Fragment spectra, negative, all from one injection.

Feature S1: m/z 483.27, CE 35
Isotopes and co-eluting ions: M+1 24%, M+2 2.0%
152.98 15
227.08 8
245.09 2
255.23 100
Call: Likely the lipid LPG 16:0 (C22H45O9P, [M-H]-). (p = 0.71). It comes off at 41.0 min.

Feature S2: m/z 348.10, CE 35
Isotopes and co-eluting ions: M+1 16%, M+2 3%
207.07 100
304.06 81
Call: [M-H]- of C16H19N3O4S; a weak lead is Ampicillin, CC1(C)SC2C(NC(=O)C(N)c3ccccc3)C(=O)N2C1C(=O)O or something close to it. This scan alone may not settle the call. (p = 0.68). It comes off at 41.1 min.
Structure candidates for C16H19N3O4S [M-H]-, most likely first: Ampicillin, CC1(C)SC2C(NC(=O)C(N)c3ccccc3)C(=O)N2C1C(=O)O: 0.68; Penicillin T, CC1(C)SC2C(NC(=O)Cc3ccc(N)cc3)C(=O)N2C1C(=O)O: 0.03; other: 0.29

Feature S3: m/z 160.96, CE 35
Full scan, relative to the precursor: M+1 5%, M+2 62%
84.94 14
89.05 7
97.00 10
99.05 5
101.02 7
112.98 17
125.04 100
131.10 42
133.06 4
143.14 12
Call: Tentative composition C6H3Cl2O-. This scan alone may not settle the call. It comes off at 40.8 min.

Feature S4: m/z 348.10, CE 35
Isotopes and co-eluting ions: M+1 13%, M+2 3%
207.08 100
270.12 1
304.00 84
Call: [M-H]- of C16H19N3O4S; a weak lead is Ampicillin, CC1(C)SC2C(NC(=O)C(N)c3ccccc3)C(=O)N2C1C(=O)O or something close to it. This scan alone may not settle the call. (p = 0.68). It comes off at 40.8 min.
Structure candidates for C16H19N3O4S [M-H]-, most likely first: Ampicillin, CC1(C)SC2C(NC(=O)C(N)c3ccccc3)C(=O)N2C1C(=O)O: 0.68; Penicillin T, CC1(C)SC2C(NC(=O)Cc3ccc(N)cc3)C(=O)N2C1C(=O)O: 0.03; other: 0.29

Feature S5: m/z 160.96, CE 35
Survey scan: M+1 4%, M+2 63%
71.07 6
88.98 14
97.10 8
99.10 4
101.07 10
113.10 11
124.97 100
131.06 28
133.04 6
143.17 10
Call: Tentative composition C6H3Cl2O-. This scan alone may not settle the call. It comes off at 40.7 min.

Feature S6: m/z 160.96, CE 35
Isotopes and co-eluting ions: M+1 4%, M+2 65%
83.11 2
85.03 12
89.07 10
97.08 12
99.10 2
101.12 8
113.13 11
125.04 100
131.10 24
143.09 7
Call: Tentative composition C6H3Cl2O-. This scan alone may not settle the call. It comes off at 41.1 min.

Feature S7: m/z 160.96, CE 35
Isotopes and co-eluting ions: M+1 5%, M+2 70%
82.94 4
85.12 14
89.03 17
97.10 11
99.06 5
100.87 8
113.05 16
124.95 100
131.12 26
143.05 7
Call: Tentative composition C6H3Cl2O-. This scan alone may not settle the call. It comes off at 40.9 min.

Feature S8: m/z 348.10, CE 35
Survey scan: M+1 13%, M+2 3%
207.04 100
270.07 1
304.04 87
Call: [M-H]- of C16H19N3O4S; a weak lead is Ampicillin, CC1(C)SC2C(NC(=O)C(N)c3ccccc3)C(=O)N2C1C(=O)O or something close to it. This scan alone may not settle the call. (p = 0.68). It comes off at 40.6 min.
Structure candidates for C16H19N3O4S [M-H]-, most likely first: Ampicillin, CC1(C)SC2C(NC(=O)C(N)c3ccccc3)C(=O)N2C1C(=O)O: 0.68; Penicillin T, CC1(C)SC2C(NC(=O)Cc3ccc(N)cc3)C(=O)N2C1C(=O)O: 0.03; other: 0.29

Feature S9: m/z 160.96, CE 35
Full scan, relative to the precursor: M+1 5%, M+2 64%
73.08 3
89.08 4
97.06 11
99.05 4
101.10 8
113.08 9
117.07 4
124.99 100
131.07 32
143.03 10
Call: Tentative composition C6H3Cl2O-. This scan alone may not settle the call. It comes off at 40.9 min.

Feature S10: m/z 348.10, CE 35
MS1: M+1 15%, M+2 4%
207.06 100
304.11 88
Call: [M-H]- of C16H19N3O4S; probably Ampicillin, CC1(C)SC2C(NC(=O)C(N)c3ccccc3)C(=O)N2C1C(=O)O or a near isomer. (p = 0.73). It comes off at 40.7 min.
Structure candidates for C16H19N3O4S [M-H]-, most likely first: Ampicillin, CC1(C)SC2C(NC(=O)C(N)c3ccccc3)C(=O)N2C1C(=O)O: 0.73; Penicillin T, CC1(C)SC2C(NC(=O)Cc3ccc(N)cc3)C(=O)N2C1C(=O)O: 0.04; other: 0.23

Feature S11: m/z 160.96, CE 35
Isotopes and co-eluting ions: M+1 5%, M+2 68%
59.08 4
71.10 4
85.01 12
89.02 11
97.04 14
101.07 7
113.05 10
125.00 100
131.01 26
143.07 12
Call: Tentative composition C6H3Cl2O-. This scan alone may not settle the call. It comes off at 40.7 min.

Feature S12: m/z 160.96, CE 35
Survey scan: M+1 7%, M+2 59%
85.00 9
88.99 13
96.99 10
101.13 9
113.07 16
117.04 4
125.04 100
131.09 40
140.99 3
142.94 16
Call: Tentative composition C6H3Cl2O-. This scan alone may not settle the call. It comes off at 40.6 min.

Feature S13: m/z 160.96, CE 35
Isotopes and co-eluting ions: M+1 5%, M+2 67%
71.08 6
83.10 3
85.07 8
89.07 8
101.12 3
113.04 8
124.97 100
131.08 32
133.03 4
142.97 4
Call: Tentative composition C6H3Cl2O-. May be an in-source fragment. It comes off at 40.5 min.

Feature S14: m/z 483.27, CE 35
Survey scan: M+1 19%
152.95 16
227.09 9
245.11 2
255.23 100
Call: Tentative composition C22H44O9P-. This scan alone may not settle the call. It comes off at 41.0 min.

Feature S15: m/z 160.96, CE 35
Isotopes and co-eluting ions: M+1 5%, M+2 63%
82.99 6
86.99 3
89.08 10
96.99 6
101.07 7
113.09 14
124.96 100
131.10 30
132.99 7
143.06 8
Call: Tentative composition C6H3Cl2O-. This scan alone may not settle the call. It comes off at 40.7 min.

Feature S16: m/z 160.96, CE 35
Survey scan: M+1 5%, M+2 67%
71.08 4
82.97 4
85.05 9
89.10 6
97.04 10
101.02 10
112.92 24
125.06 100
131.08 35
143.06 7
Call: The ion is C6H3Cl2O-. May be an in-source fragment. It comes off at 41.0 min.

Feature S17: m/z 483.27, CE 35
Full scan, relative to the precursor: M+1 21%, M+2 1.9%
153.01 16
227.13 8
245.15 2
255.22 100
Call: Tentative composition C22H44O9P-. This scan alone may not settle the call. It comes off at 41.1 min.

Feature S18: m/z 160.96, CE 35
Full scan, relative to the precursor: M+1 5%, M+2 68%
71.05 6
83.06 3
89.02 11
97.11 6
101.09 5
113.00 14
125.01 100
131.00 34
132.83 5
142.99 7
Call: Tentative composition C6H3Cl2O-. This scan alone may not settle the call. It comes off at 40.9 min.

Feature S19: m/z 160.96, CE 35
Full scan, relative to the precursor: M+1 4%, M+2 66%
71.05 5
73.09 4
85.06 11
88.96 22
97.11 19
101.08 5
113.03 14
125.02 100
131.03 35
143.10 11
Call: Tentative composition C6H3Cl2O-. May be an in-source fragment. It comes off at 40.4 min.

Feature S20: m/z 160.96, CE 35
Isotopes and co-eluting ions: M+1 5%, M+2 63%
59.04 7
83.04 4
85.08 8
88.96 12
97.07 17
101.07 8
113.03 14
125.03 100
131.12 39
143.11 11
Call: Tentative composition C6H3Cl2O-. May be an in-source fragment. It comes off at 40.4 min.

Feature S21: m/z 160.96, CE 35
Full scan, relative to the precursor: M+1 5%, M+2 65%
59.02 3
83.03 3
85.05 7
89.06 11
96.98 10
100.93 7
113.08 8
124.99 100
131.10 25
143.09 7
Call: The ion is C6H3Cl2O-. May be an in-source fragment. It comes off at 41.1 min.

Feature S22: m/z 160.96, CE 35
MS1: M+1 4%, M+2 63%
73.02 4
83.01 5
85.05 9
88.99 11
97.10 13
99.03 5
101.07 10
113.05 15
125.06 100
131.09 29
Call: Tentative composition C6H3Cl2O-. This scan alone may not settle the call. It comes off at 40.8 min.

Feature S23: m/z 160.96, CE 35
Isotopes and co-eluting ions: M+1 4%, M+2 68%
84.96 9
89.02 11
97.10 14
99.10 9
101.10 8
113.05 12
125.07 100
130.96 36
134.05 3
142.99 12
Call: Tentative composition C6H3Cl2O-. This scan alone may not settle the call. It comes off at 40.6 min.

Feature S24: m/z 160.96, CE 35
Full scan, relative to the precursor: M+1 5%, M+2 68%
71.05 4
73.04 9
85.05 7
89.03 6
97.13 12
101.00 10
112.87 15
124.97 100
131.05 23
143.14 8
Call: The ion is C6H3Cl2O-. May be an in-source fragment. It comes off at 41.0 min.

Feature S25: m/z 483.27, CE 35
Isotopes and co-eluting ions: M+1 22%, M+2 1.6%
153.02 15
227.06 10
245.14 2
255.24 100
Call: Tentative composition C22H44O9P-. This scan alone may not settle the call. It comes off at 41.1 min.

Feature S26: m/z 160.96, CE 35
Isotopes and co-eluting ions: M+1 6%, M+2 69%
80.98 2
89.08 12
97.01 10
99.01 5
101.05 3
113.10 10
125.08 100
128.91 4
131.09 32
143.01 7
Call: Tentative composition C6H3Cl2O-. This scan alone may not settle the call. It comes off at 40.9 min.

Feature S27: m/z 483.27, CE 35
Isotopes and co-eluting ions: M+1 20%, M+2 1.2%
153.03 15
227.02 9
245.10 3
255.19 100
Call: Tentative composition C22H44O9P-. This scan alone may not settle the call. It comes off at 41.1 min.

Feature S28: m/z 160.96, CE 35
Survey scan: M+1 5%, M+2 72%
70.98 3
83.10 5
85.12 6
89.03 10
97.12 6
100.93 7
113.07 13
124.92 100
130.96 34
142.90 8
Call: Tentative composition C6H3Cl2O-. May be an in-source fragment. It comes off at 40.4 min.

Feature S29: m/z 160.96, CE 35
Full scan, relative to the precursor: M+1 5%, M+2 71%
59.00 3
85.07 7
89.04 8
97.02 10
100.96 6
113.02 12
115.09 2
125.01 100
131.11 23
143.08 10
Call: Tentative composition C6H3Cl2O-. May be an in-source fragment. It comes off at 40.6 min.

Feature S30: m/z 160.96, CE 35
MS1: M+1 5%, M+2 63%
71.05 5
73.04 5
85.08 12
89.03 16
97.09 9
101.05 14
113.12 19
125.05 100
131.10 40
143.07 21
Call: Tentative composition C6H3Cl2O-. This scan alone may not settle the call. It comes off at 40.8 min.

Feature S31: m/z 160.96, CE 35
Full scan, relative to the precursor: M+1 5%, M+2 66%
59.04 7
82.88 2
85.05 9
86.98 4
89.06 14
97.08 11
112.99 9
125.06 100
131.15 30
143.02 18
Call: Tentative composition C6H3Cl2O-. May be an in-source fragment. It comes off at 40.5 min.

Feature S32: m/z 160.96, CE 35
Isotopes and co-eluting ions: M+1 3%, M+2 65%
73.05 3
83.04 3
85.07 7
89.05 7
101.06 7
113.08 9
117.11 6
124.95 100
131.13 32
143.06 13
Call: Tentative composition C6H3Cl2O-. May be an in-source fragment. It comes off at 40.5 min.

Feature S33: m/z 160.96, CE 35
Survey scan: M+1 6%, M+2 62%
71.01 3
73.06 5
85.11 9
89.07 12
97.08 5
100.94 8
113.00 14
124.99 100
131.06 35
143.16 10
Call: Tentative composition C6H3Cl2O-. This scan alone may not settle the call. It comes off at 41.0 min.

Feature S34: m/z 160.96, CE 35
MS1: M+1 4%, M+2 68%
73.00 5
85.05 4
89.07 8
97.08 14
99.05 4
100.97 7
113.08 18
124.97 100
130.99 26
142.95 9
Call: Tentative composition C6H3Cl2O-. This scan alone may not settle the call. It comes off at 40.7 min.

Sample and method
Listed for the study as a whole: Jatropha curcas, blank sample
Mass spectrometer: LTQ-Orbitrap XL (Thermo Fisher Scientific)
Run details: dev stage: stage 4; isolate: KDRI2022_SE15_JC0004; tissue: fruit; organism: Jatropha curcas
Study: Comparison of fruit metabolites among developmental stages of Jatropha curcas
